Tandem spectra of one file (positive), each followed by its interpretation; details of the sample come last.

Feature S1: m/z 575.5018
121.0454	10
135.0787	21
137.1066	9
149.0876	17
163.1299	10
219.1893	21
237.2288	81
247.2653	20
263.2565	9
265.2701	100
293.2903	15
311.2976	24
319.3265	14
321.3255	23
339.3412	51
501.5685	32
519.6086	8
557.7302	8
Best ion formula, uncertain: C37H67O4+. This scan alone may not settle the call. Elutes at 4229 s.

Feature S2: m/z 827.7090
523.5497	5
543.6068	4
545.5306	50	C37H69O2+
549.5318	11
551.5873	5
571.5441	100	C39H71O2+
573.5759	29
577.6075	8
599.5828	66
Ion C51H96NaO6+, likely [M+Na]+ of C51H96O6; structure open. Likely class: Glycerolipids. This scan alone may not settle the call. Confidence 0.88. Elutes at 4229 s.

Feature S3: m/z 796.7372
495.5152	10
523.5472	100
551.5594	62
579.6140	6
Best ion formula, uncertain: C49H98NO6+. This scan alone may not settle the call. Elutes at 4231 s.

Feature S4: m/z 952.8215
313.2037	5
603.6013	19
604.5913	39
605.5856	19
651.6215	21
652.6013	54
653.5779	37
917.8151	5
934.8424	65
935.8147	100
Best ion formula, uncertain: C61H108NO6+. What was isolated is the M+2 isotope of that ion. Elutes at 4233 s.

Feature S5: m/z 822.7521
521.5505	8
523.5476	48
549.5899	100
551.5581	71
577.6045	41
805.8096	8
Best ion formula, uncertain: C51H100NO6+. This scan alone may not settle the call. Elutes at 4237 s.

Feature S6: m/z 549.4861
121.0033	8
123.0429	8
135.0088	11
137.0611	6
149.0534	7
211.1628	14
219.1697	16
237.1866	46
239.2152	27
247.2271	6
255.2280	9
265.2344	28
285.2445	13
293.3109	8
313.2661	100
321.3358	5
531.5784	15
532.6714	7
Best ion formula, uncertain: C35H65O4+. This scan alone may not settle the call. Elutes at 4239 s.

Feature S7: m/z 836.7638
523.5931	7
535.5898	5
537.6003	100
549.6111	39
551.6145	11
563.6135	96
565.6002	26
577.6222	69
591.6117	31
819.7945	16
Composition C52H102NO6+; not identified further. This scan alone may not settle the call. Elutes at 4241 s.

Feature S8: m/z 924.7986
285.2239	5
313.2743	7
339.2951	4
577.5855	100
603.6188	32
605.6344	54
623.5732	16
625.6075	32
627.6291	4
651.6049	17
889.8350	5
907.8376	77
Composition C59H106NO6+; not identified further. Some main peaks are unassigned, so the spectrum may be mixed. Elutes at 4242 s.

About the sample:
Organism: Homo sapiens
Acquired on: LTQ Orbitrap Velos
Sample metadata: time: 24 hours; method: lipidomics, positive mode; material: Calu-3 2B4 cells; treatment: MERS-CoV delta4b mutant infection
Title: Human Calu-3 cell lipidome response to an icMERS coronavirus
